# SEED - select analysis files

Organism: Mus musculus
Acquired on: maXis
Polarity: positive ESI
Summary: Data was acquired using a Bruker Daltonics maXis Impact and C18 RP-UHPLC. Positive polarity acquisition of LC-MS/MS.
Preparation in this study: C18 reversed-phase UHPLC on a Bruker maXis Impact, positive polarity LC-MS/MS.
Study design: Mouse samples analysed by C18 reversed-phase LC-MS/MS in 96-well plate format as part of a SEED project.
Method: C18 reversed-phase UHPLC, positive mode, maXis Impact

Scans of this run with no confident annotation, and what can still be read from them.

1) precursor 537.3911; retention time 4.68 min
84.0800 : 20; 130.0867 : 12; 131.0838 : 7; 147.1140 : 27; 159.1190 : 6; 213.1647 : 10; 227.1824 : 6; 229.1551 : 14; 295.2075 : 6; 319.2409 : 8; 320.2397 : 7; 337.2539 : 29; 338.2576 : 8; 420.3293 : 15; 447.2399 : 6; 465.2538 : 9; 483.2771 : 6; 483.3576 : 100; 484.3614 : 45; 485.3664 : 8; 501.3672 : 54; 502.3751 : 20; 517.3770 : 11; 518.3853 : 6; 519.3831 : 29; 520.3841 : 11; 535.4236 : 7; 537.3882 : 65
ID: Precursor loses H2O to 519.3831. Fragments with one fitting formula: 130.0867 C6H12NO2+.

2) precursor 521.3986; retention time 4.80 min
114.0926 : 34 C6H12NO+; 115.0962 : 8; 119.0867 : 9 C9H11+; 131.1181 : 100 C6H15N2O+; 145.1009 : 11 C11H13+; 157.1015 : 9 C12H13+; 159.1179 : 17 C12H15+; 185.1316 : 9; 187.1485 : 11 C14H19+; 199.1495 : 10 C15H19+; 337.2562 : 13; 426.3423 : 9; 455.3173 : 8; 465.3055 : 9; 467.3658 : 10 C30H47N2O2+ loss of 3 H2O; 468.3611 : 10; 483.3234 : 8; 485.3291 : 9; 485.3751 : 37 C30H49N2O3+ loss of 2 H2O; 486.3779 : 19; 501.3348 : 8; 503.3860 : 23 C30H51N2O4+ loss of H2O; 504.3903 : 13; 518.3162 : 8; 519.2994 : 11; 519.3427 : 9; 519.4153 : 41; 521.4026 : 29 precursor
ID: Tentative composition C30H53N2O5+. Likely class: Steroids and steroid derivatives.

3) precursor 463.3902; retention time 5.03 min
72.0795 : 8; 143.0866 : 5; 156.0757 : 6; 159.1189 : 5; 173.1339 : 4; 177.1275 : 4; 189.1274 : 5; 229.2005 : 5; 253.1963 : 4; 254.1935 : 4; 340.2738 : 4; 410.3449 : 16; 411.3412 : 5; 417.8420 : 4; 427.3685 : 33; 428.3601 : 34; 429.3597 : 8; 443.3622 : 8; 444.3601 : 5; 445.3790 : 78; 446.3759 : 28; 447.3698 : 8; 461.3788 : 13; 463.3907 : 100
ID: Precursor loses H2O to 445.3790, 2 H2O to 427.3685. Fragments with one fitting formula: 173.1339 C13H17+, 143.0866 C11H11+.

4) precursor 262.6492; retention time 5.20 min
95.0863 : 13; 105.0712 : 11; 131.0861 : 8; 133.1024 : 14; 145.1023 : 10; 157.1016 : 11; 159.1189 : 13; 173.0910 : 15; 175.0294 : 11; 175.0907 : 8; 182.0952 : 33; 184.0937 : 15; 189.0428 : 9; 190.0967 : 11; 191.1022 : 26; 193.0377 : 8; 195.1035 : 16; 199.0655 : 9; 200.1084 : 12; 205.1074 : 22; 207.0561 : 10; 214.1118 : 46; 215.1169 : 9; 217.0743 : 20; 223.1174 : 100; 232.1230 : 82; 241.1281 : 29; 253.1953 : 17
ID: No confident match or formula.

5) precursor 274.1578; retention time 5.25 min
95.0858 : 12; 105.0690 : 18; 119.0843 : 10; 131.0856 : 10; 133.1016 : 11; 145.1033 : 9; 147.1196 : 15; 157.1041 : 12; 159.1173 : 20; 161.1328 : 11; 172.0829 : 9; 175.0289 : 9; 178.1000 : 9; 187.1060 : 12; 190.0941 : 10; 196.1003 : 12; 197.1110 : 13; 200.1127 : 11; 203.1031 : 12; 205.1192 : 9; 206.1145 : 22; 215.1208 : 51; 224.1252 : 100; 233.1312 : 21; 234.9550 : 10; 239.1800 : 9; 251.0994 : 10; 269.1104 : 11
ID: Fragments with one fitting formula: 159.1173 C12H15+, 133.1016 C10H13+, 131.0856 C10H11+, 95.0858 C7H11+.

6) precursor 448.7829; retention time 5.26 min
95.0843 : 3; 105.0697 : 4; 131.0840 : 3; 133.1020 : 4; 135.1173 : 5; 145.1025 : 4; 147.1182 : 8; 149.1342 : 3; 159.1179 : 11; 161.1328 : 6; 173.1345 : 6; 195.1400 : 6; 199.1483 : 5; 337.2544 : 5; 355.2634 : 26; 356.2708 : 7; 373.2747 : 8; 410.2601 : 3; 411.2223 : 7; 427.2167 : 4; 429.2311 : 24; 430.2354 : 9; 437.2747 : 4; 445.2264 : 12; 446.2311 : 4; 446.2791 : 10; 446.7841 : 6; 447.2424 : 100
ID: Fragments with one fitting formula: 161.1328 C12H17+, 159.1179 C12H15+.

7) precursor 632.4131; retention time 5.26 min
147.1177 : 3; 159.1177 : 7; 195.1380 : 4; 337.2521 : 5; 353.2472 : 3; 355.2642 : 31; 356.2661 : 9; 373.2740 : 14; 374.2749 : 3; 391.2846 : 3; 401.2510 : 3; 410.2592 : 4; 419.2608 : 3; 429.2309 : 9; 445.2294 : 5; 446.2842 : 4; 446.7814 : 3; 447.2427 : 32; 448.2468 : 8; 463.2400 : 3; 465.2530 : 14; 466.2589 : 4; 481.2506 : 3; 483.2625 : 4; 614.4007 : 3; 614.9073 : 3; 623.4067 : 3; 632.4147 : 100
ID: Fragments with one fitting formula: 159.1177 C12H15+, 147.1177 C11H15+.

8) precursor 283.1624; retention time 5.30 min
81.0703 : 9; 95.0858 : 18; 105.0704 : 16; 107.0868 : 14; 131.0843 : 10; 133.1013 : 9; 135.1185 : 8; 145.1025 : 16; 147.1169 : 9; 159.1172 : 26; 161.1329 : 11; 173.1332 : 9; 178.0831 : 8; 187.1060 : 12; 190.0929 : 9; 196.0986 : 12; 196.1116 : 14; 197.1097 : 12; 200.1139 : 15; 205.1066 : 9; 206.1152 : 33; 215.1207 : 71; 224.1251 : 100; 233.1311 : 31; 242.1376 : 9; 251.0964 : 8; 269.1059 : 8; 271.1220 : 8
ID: Fragments with one fitting formula: 95.0858 C7H11+, 81.0703 C6H9+.
